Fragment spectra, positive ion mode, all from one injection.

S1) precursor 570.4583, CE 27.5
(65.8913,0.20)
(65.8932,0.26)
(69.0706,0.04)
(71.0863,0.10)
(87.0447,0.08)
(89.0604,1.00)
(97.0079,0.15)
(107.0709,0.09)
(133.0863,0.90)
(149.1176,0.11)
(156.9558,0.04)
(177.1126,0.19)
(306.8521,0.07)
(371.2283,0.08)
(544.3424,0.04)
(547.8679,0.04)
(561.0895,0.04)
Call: Likely formula C29H60O9 ([M+NH4]+, ion C29H64NO9+). Likely class: Organooxygen compounds. A better scan would help confirm this. RT 3.3 min.
Ranked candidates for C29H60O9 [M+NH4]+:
- CCCCCCCCCCCCCOCCOCCOCCOCCOCCOCCOCCOCCO (43%)
- CC(C)CCCCCCCCCCOCCOCCOCCOCCOCCOCCOCCOCCO (6%)
- something else (51%)
Fragment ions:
- 69.0706: C5H9+
- 71.0863: C5H11+
- 87.0447: C4H7O2+
- 89.0604: C4H9O2+
- 107.0709: C4H11O3+
- 133.0863: C6H13O3+
- 149.1176: C7H17O3+
- 177.1126: C8H17O4+
- 371.2283: C16H35O9+

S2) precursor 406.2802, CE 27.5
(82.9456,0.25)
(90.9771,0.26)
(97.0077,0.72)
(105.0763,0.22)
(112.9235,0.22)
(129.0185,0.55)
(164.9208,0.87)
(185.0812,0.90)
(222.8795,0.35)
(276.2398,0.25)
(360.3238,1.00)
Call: Ion formula probably C20H40NO7+. This spectrum alone may not be enough to confirm it. Some main peaks are unassigned, so the spectrum may be mixed. RT 3.3 min.

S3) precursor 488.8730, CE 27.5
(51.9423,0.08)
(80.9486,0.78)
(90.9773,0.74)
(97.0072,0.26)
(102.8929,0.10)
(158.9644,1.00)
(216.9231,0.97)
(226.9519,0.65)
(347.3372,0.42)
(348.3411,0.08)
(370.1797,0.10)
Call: Reads as inorganic or metal-containing ion. RT 3.2 min.

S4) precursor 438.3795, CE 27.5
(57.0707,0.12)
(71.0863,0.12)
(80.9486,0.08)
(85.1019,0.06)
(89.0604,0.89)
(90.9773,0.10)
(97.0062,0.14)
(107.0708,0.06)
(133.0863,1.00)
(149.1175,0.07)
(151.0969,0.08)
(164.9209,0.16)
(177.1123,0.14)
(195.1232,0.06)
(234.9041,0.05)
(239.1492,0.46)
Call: Likely formula C23H48O6 ([M+NH4]+, ion C23H52NO6+). Likely class: Organooxygen compounds. RT 3.2 min.
Ranked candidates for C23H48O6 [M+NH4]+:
- 2-[2-[2-[2-(2-tridecoxyethoxy)ethoxy]ethoxy]ethoxy]ethanol, CCCCCCCCCCCCCOCCOCCOCCOCCOCCO (15%)
- CCCCCCCCCCCC(C)OCCOCCOCCOCCOCCO (in silico) (8%)
- something else (77%)
Fragment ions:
- 57.0707: C4H9+
- 71.0863: C5H11+
- 85.1019: C6H13+
- 107.0708: C4H11O3+
- 149.1175: C7H17O3+
- 151.0969: C6H15O4+
- 195.1232: C8H19O5+
- 239.1492: C10H23O6+

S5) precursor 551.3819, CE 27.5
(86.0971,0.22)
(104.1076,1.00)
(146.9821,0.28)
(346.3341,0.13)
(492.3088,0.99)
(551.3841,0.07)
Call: Neutral losses: C3H9N to 492.3088. By mass alone: 104.1076 C5H14NO+. RT 3.3 min.

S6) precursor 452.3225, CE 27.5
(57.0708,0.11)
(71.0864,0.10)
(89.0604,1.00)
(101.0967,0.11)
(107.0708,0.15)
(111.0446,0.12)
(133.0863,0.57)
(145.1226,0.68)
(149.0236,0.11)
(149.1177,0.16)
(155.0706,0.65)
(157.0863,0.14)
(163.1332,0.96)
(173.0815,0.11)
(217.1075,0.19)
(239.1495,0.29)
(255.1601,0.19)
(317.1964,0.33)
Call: [M+NH4]+ of C22H42O8, probably Bis[2-(2-butoxyethoxy)ethyl] hexandioate, CCCCOCCOCCOC(=O)CCCCC(=O)OCCOCCOCCCC. RT 3.3 min.
Ranked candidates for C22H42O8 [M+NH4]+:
- Bis[2-(2-butoxyethoxy)ethyl] hexandioate, CCCCOCCOCCOC(=O)CCCCC(=O)OCCOCCOCCCC (71%)
- something else (29%)
Fragment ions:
- 57.0708: C4H9+ (*CCCC)
- 71.0864: C5H11+
- 89.0604: C4H9O2+
- 101.0967: C6H13O+ (*CCOCCCC)
- 107.0708: C4H11O3+
- 111.0446: C6H7O2+
- 133.0863: C6H13O3+
- 145.1226: C8H17O2+ (*CCOCCOCCCC)
- 149.0236: C8H5O3+
- 149.1177: C7H17O3+
- 155.0706: C8H11O3+
- 157.0863: C8H13O3+
- 163.1332: C8H19O3+ (*OCCOCCOCCCC)
- 173.0815: C8H13O4+
- 217.1075: C10H17O5+
- 239.1495: C10H23O6+

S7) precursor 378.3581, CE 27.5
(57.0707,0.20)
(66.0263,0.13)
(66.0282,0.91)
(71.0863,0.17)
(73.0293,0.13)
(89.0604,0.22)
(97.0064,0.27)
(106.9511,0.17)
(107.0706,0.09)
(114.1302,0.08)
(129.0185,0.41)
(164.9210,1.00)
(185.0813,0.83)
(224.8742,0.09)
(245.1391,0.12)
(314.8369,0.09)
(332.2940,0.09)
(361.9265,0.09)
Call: Ion formula probably C21H48NO4+. Some main peaks are unassigned, so the spectrum may be mixed. The spectrum may be mixed. RT 3.3 min.

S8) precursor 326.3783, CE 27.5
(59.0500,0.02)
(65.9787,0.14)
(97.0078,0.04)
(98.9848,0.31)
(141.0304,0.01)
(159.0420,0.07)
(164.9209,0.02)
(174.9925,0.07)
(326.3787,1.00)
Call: Ion formula probably C22H48N+. This spectrum alone may not be enough to confirm it. RT 3.3 min.

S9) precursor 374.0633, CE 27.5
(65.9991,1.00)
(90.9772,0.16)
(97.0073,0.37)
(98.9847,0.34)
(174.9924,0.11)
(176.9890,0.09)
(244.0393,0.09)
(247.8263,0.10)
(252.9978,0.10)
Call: Reads as inorganic or metal-containing ion. A better scan would help confirm this. The spectrum may be mixed. RT 3.3 min.

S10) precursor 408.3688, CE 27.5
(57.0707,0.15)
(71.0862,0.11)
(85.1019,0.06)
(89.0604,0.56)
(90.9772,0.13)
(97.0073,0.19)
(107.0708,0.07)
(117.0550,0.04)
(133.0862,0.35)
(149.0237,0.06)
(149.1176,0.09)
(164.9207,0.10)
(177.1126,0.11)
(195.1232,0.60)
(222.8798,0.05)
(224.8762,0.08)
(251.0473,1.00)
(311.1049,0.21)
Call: Ion formula probably C22H50NO5+. The spectrum may be mixed. RT 3.2 min.
Ranked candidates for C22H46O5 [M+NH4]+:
- 2-[2-[2-(2-tetradecoxyethoxy)ethoxy]ethoxy]ethanol, CCCCCCCCCCCCCCOCCOCCOCCOCCO (39%)
- CCCCCCCCCCCCC(C)OCCOCCOCCOCCO (in silico) (3%)
- something else (58%)
Fragment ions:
- 57.0707: C4H9+
- 71.0862: C5H11+
- 85.1019: C6H13+
- 107.0708: C4H11O3+
- 117.0550: C5H9O3+
- 149.1176: C7H17O3+
- 195.1232: C8H19O5+

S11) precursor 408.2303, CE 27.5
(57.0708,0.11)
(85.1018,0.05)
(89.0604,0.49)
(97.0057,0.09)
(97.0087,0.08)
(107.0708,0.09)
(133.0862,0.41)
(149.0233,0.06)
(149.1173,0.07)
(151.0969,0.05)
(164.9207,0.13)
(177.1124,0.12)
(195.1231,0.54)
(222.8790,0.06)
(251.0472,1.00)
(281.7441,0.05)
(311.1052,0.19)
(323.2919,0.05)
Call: By mass alone: 151.0969 C6H15O4+, 149.1173 C7H17O3+, 149.0233 C8H5O3+, 133.0862 C6H13O3+, 107.0708 C4H11O3+, 89.0604 C4H9O2+. The spectrum may be mixed. RT 3.3 min.

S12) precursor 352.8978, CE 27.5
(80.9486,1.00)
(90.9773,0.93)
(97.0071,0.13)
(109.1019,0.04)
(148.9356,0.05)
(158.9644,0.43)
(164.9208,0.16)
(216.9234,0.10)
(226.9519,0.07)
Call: Reads as inorganic or metal-containing ion. RT 3.3 min.

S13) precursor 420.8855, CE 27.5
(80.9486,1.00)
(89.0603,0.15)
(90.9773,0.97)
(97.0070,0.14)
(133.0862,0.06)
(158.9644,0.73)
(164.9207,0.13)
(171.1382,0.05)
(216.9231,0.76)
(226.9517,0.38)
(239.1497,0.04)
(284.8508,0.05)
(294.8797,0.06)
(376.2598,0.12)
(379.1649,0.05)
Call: Reads as inorganic or metal-containing ion. RT 3.3 min.

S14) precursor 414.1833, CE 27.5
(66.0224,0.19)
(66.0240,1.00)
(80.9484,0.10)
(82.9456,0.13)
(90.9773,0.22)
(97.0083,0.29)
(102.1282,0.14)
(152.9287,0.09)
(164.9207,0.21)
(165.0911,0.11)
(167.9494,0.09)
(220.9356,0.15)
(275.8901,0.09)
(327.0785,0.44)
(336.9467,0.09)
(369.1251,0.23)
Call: Neutral losses: C2H7N to 369.1251. By mass alone: 102.1282 C6H16N+. RT 3.2 min.

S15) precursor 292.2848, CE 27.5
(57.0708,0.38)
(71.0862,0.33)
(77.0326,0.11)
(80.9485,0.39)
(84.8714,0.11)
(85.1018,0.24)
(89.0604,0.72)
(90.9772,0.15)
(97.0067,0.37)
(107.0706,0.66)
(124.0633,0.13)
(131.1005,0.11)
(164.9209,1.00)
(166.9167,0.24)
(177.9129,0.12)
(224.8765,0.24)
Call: Likely formula C16H34O3 ([M+NH4]+, ion C16H38NO3+). Some main peaks are unassigned, so the spectrum may be mixed. RT 3.2 min.

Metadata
Organism: Homo sapiens
Acquired on: Thermo Q Exactive Orbitrap
Time: day 12
Extract: ACN phase
Material: Adipocyte spheroids
Strain: TERT-hWA
Treatment: adipogenic differentiation cocktail
Method: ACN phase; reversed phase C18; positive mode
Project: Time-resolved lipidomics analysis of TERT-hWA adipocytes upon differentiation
